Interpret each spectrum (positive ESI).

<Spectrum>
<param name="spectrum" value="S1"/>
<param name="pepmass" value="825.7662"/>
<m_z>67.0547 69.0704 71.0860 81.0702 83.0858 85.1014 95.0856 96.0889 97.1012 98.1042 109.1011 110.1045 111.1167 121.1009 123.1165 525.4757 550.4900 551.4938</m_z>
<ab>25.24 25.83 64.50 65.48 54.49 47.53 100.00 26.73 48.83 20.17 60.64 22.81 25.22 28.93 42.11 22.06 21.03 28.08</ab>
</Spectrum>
Low-mass fragments fit 111.1167 C8H15+, 109.1011 C8H13+, 97.1012 C7H13+, 95.0856 C7H11+, 85.1014 C6H13+, 83.0858 C6H11+, 81.0702 C6H9+, 71.0860 C5H11+, 69.0704 C5H9+, 67.0547 C5H7+. Elutes at 11.4 min.

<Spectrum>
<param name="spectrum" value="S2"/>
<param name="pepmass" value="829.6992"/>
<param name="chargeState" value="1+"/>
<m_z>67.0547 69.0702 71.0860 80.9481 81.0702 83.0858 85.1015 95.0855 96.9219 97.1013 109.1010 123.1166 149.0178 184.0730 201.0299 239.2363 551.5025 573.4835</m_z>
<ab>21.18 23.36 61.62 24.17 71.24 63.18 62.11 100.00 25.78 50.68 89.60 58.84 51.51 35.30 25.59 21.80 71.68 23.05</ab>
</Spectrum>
Low-mass fragments fit 109.1010 C8H13+, 97.1013 C7H13+, 95.0855 C7H11+, 85.1015 C6H13+, 83.0858 C6H11+, 81.0702 C6H9+, 71.0860 C5H11+, 69.0702 C5H9+, 67.0547 C5H7+. Elutes at 12.0 min.

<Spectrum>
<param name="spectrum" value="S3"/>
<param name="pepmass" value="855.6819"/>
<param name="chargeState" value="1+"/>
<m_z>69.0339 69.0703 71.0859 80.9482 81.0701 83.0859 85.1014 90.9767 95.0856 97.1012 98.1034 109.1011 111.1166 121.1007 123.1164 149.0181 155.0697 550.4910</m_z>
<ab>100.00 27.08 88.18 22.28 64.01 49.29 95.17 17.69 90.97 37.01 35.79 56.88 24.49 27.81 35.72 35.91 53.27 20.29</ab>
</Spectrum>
Tentative composition C52H96KO6+. Elutes at 11.2 min.
Annotated peaks: 69.0339 C4H5O+ | 69.0703 C5H9+ | 71.0859 C5H11+ | 81.0701 C6H9+ | 83.0859 C6H11+ | 85.1014 C6H13+ | 95.0856 C7H11+ | 97.1012 C7H13+ | 109.1011 C8H13+ | 111.1166 C8H15+ | 155.0697 C8H11O3+

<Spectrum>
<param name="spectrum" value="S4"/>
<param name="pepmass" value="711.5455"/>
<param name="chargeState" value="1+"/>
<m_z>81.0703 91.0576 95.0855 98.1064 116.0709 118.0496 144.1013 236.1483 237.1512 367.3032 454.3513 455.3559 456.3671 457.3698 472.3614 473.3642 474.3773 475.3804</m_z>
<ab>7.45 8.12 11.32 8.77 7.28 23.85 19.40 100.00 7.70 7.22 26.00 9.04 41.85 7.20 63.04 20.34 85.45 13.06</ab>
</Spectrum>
The ion is C47H76KO2+. Another ion of the same compound would help confirm this. Much of the strong signal is not assigned to this ion. Elutes at 11.4 min.

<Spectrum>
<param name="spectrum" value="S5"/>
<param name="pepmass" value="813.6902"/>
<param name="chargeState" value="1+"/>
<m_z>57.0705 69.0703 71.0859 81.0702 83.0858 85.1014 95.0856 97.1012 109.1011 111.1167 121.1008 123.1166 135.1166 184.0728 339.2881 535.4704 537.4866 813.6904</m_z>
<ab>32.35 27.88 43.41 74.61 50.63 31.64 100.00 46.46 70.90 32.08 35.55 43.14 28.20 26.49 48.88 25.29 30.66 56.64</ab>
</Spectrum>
Tentative composition C50H94NaO6+. Elutes at 11.1 min.
Annotated peaks: 57.0705 C4H9+ | 69.0703 C5H9+ | 71.0859 C5H11+ | 81.0702 C6H9+ | 83.0858 C6H11+ | 85.1014 C6H13+ | 95.0856 C7H11+ | 97.1012 C7H13+ | 109.1011 C8H13+ | 111.1167 C8H15+ | 135.1166 C10H15+ | 184.0728 C9H12O4+• | 813.6904 C50H94NaO6+ (precursor)

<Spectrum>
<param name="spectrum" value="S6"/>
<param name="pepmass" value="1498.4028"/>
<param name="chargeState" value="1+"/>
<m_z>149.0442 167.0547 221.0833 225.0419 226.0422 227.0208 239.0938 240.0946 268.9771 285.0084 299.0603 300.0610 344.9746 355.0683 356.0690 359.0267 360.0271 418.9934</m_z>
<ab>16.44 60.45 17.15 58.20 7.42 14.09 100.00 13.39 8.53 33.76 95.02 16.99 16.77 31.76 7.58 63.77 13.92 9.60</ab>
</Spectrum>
Likely siloxane background ion. Elutes at 11.3 min.

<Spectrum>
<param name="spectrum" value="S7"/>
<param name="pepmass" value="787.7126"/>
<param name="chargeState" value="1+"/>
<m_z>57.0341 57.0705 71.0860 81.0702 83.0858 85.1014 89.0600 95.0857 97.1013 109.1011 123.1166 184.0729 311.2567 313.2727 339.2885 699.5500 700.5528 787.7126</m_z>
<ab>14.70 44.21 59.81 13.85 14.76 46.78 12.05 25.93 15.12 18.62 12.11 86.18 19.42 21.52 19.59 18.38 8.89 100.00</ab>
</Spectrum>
Low-mass fragments fit 109.1011 C8H13+, 97.1013 C7H13+, 95.0857 C7H11+, 89.0600 C4H9O2+, 85.1014 C6H13+, 83.0858 C6H11+, 81.0702 C6H9+, 71.0860 C5H11+, 57.0705 C4H9+, 57.0341 C3H5O+. Elutes at 12.0 min.

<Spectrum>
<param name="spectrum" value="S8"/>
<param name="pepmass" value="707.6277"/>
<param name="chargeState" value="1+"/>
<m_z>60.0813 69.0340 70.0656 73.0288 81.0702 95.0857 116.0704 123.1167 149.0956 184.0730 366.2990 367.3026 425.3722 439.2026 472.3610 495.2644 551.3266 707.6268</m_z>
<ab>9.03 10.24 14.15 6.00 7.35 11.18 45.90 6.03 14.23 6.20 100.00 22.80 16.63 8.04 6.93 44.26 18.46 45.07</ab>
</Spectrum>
Low-mass fragments fit 116.0704 C5H10NO2+, 95.0857 C7H11+, 81.0702 C6H9+, 73.0288 C3H5O2+, 70.0656 C4H8N+, 69.0340 C4H5O+, 60.0813 C3H10N+. Elutes at 10.6 min.

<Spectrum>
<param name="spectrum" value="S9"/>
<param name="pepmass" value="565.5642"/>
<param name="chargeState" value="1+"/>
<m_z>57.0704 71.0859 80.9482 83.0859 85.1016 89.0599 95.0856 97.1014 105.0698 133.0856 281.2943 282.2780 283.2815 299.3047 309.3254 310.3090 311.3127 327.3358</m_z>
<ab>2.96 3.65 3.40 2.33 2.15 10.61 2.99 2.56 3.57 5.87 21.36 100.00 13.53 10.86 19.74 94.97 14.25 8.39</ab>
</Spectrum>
Likely N-[2-(hexadecanoylamino)ethyl]octadecanamide, CCCCCCCCCCCCCCCCCC(=O)NCCNC(=O)CCCCCCCCCCCCCCC or a close isomer (C36H72N2O2, [M+H]+). Likely class: Fatty Acyls. Elutes at 10.5 min.
Annotated peaks: 281.2943 C18H37N2+ | 282.2780 C18H36NO+ | 299.3047 C18H39N2O+ | 309.3254 C20H41N2+ | 310.3090 C20H40NO+ | 327.3358 C20H43N2O+
Chance of each structure for C36H72N2O2 [M+H]+: 72% N-[2-(hexadecanoylamino)ethyl]octadecanamide, CCCCCCCCCCCCCCCCCC(=O)NCCNC(=O)CCCCCCCCCCCCCCC | 28% none of these

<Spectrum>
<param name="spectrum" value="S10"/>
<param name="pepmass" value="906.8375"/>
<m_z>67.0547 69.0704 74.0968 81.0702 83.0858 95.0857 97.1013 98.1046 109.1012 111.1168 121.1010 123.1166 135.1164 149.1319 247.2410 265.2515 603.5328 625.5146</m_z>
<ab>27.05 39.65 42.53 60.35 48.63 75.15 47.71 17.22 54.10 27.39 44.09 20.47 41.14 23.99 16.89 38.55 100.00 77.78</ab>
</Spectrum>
Low-mass fragments fit 149.1319 C11H17+, 135.1164 C10H15+, 111.1168 C8H15+, 109.1012 C8H13+, 97.1013 C7H13+, 95.0857 C7H11+, 83.0858 C6H11+, 81.0702 C6H9+, 74.0968 C4H12N+, 69.0704 C5H9+, 67.0547 C5H7+. Elutes at 11.8 min.

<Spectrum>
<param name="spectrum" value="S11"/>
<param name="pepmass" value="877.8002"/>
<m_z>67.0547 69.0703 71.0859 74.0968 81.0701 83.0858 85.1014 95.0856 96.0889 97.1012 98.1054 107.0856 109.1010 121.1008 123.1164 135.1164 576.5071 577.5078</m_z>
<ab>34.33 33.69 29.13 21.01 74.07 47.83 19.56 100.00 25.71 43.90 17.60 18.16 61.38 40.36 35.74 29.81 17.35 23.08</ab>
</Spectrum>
Low-mass fragments fit 135.1164 C10H15+, 109.1010 C8H13+, 107.0856 C8H11+, 97.1012 C7H13+, 95.0856 C7H11+, 85.1014 C6H13+, 83.0858 C6H11+, 81.0701 C6H9+, 74.0968 C4H12N+, 71.0859 C5H11+, 69.0703 C5H9+, 67.0547 C5H7+. Elutes at 11.3 min.

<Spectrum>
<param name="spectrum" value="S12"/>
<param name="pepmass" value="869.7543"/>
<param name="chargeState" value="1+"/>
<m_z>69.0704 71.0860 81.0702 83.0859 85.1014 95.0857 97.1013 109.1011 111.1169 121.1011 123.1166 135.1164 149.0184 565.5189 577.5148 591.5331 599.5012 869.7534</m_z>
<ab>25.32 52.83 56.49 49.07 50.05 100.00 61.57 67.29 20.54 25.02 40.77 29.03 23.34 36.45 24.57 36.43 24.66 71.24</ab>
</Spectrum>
Tentative composition C54H102NaO6+. Elutes at 12.0 min.
Annotated peaks: 69.0704 C5H9+ | 71.0860 C5H11+ | 81.0702 C6H9+ | 83.0859 C6H11+ | 85.1014 C6H13+ | 95.0857 C7H11+ | 97.1013 C7H13+ | 109.1011 C8H13+ | 111.1169 C8H15+ | 135.1164 C10H15+ | 565.5189 C36H69O4+ | 577.5148 C35H70NaO4+ | 599.5012 C37H68NaO4+ | 869.7534 C54H102NaO6+ (precursor)

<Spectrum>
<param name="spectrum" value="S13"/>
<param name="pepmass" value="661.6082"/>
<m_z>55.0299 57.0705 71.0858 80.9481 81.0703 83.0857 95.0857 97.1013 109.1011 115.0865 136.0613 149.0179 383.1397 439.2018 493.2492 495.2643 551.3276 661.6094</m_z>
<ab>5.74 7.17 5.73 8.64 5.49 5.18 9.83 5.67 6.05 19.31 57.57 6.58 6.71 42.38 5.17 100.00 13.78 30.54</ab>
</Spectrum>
Low-mass fragments fit 115.0865 C5H11N2O+, 109.1011 C8H13+, 97.1013 C7H13+, 95.0857 C7H11+, 83.0857 C6H11+, 81.0703 C6H9+, 71.0858 C5H11+. Elutes at 10.6 min.

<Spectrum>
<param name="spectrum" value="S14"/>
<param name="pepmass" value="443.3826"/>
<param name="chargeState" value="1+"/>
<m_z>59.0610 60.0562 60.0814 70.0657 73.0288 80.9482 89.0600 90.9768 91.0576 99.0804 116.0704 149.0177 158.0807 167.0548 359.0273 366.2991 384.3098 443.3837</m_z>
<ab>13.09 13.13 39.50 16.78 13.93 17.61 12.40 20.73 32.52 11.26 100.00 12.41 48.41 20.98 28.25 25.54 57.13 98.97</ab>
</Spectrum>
Precursor loses C3H9N to 384.3098. Low-mass fragments fit 116.0704 C5H10NO2+, 99.0804 C6H11O+, 89.0600 C4H9O2+, 73.0288 C3H5O2+, 70.0657 C4H8N+, 60.0814 C3H10N+, 59.0610 C2H7N2+. Formula candidates: C25H51N2O4+ (score 0.49, explains 60%). Elutes at 11.8 min.

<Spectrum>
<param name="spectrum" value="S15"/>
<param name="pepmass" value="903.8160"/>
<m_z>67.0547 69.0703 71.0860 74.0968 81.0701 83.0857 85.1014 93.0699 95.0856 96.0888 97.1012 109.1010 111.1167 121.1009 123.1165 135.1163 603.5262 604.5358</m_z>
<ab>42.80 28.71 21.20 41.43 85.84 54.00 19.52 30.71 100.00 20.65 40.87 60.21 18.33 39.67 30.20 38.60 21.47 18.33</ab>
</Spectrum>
The ion is C57H108NO6+. The selected precursor is its M+1 isotope peak. Elutes at 11.4 min.

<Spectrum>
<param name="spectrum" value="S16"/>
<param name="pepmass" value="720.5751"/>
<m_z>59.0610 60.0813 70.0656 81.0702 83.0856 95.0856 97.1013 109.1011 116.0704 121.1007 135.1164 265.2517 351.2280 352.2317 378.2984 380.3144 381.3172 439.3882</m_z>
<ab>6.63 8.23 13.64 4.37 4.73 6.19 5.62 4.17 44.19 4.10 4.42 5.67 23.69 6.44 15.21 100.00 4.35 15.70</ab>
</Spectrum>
Tentative composition C43H78NO7+. Elutes at 11.1 min.
Annotated peaks: 81.0702 C6H9+ | 83.0856 C6H11+ | 95.0856 C7H11+ | 97.1013 C7H13+ | 109.1011 C8H13+ | 135.1164 C10H15+ | 265.2517 C18H33O+ | 378.2984 C23H40NO3+ | 380.3144 C23H42NO3+

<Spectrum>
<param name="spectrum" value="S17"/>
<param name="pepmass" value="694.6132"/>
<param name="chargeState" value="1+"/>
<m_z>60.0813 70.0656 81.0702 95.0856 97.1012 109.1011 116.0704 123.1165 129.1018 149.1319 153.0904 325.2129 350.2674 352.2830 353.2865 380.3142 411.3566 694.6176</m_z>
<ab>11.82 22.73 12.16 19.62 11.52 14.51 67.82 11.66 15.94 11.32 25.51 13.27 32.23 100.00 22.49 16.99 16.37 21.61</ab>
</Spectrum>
Low-mass fragments fit 149.1319 C11H17+, 116.0704 C5H10NO2+, 109.1011 C8H13+, 97.1012 C7H13+, 95.0856 C7H11+, 81.0702 C6H9+, 70.0656 C4H8N+, 60.0813 C3H10N+. Elutes at 11.0 min.

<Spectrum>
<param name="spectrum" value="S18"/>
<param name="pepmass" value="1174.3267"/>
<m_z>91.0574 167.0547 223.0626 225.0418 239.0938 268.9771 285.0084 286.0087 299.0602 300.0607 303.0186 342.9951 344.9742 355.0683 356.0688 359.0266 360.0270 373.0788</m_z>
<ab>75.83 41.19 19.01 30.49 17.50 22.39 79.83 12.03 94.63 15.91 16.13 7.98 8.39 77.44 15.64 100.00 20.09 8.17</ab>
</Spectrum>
Likely siloxane background ion. Elutes at 11.3 min.

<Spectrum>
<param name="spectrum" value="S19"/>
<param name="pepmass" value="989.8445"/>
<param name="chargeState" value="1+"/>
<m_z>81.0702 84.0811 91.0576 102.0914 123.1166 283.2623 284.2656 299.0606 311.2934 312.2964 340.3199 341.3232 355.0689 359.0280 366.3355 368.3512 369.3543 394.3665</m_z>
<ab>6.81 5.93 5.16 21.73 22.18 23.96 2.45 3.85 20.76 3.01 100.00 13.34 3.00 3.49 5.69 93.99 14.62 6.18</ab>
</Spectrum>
Low-mass fragments fit 102.0914 C5H12NO+, 84.0811 C5H10N+, 81.0702 C6H9+. Elutes at 10.6 min.

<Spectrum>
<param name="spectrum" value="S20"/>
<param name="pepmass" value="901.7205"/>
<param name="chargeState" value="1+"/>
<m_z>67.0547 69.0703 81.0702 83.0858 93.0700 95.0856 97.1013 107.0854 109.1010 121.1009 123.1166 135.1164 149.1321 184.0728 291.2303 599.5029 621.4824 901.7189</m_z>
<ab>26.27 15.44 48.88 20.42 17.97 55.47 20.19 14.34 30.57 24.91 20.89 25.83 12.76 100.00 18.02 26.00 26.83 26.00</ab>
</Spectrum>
Low-mass fragments fit 149.1321 C11H17+, 135.1164 C10H15+, 109.1010 C8H13+, 107.0854 C8H11+, 97.1013 C7H13+, 95.0856 C7H11+, 93.0700 C7H9+, 83.0858 C6H11+, 81.0702 C6H9+, 69.0703 C5H9+, 67.0547 C5H7+. Elutes at 10.6 min.

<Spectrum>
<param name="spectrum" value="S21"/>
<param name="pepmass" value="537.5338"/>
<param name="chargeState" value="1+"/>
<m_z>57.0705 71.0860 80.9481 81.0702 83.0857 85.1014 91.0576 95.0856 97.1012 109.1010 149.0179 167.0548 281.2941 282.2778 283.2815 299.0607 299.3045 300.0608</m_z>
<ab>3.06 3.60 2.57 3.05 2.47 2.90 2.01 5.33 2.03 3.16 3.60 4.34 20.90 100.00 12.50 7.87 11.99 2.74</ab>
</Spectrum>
Likely N-[2-(hexadecanoylamino)ethyl]hexadecanamide, CCCCCCCCCCCCCCCC(=O)NCCNC(=O)CCCCCCCCCCCCCCC or a close isomer (C34H68N2O2, [M+H]+). Elutes at 11.1 min.
Annotated peaks: 95.0856 C7H11+ | 281.2941 C18H37N2+ | 282.2778 C18H36NO+ | 299.3045 C18H39N2O+
Chance of each structure for C34H68N2O2 [M+H]+: 71% N-[2-(hexadecanoylamino)ethyl]hexadecanamide, CCCCCCCCCCCCCCCC(=O)NCCNC(=O)CCCCCCCCCCCCCCC | 4% 2-hexyl-N-[2-(2-hexyldecanoylamino)ethyl]decanamide, CCCCCCCCC(CCCCCC)C(=O)NCCNC(=O)C(CCCCCC)CCCCCCCC | 25% none of these

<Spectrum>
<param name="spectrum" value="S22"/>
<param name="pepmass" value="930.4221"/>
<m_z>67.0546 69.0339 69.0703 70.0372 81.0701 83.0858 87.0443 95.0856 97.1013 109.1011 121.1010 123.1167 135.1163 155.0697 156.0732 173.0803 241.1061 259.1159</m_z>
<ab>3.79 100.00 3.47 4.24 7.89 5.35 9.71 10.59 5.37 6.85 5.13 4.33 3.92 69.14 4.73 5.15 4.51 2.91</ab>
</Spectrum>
Low-mass fragments fit 109.1011 C8H13+, 97.1013 C7H13+, 95.0856 C7H11+, 87.0443 C4H7O2+, 83.0858 C6H11+, 81.0701 C6H9+, 69.0339 C4H5O+. Elutes at 11.8 min.

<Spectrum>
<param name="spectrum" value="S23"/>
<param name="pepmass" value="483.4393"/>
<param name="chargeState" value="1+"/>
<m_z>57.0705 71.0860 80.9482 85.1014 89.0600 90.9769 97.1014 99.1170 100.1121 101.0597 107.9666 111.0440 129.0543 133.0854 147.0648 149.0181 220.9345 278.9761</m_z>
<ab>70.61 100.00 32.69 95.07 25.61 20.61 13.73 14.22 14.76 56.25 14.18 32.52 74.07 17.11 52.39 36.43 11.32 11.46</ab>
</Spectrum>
C30H59O4+; most likely C30H58O4 as [M+H]+. No structure assigned. Elutes at 11.9 min.
Annotated peaks: 57.0705 C4H9+ | 71.0860 C5H11+ | 85.1014 C6H13+ | 97.1014 C7H13+ | 99.1170 C7H15+ | 101.0597 C5H9O2+ | 111.0440 C6H7O2+ | 129.0543 C6H9O3+ | 147.0648 C6H11O4+
Chance of each structure for C30H58O4 [M+H]+: 18% bis(10-methylundecyl) hexanedioate, CC(C)CCCCCCCCCOC(=O)CCCCC(=O)OCCCCCCCCCC(C)C | 11% didodecyl hexanedioate, CCCCCCCCCCCCOC(=O)CCCCC(=O)OCCCCCCCCCCCC | 71% none of these

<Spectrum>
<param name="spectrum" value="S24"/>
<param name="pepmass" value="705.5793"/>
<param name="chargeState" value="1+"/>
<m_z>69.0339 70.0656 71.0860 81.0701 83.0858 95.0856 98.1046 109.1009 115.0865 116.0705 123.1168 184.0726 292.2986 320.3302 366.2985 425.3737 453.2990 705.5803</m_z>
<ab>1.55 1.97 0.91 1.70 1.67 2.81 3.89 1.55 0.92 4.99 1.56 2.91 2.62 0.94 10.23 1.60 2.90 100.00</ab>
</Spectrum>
Low-mass fragments fit 116.0705 C5H10NO2+, 115.0865 C5H11N2O+, 109.1009 C8H13+, 95.0856 C7H11+, 83.0858 C6H11+, 81.0701 C6H9+, 71.0860 C5H11+, 70.0656 C4H8N+, 69.0339 C4H5O+. Elutes at 10.7 min.

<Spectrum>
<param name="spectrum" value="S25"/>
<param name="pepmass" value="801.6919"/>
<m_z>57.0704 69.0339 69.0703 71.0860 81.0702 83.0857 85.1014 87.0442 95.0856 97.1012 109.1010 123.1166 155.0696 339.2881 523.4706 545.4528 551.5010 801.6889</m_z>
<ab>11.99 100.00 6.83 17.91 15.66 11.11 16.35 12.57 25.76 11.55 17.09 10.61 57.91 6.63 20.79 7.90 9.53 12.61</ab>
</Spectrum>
Tentative composition C49H94NaO6+. Elutes at 11.3 min.
Annotated peaks: 57.0704 C4H9+ | 69.0339 C4H5O+ | 69.0703 C5H9+ | 71.0860 C5H11+ | 81.0702 C6H9+ | 83.0857 C6H11+ | 85.1014 C6H13+ | 87.0442 C4H7O2+ | 95.0856 C7H11+ | 97.1012 C7H13+ | 109.1010 C8H13+ | 155.0696 C8H11O3+ | 545.4528 C33H62NaO4+ | 801.6889 C49H94NaO6+ (precursor)

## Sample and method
Source: Mus musculus
MS platform: Q Exactive Plus
Sample metadata: material: cells; strain: Neuro-2a; treatment: acetamiprid
Dataset: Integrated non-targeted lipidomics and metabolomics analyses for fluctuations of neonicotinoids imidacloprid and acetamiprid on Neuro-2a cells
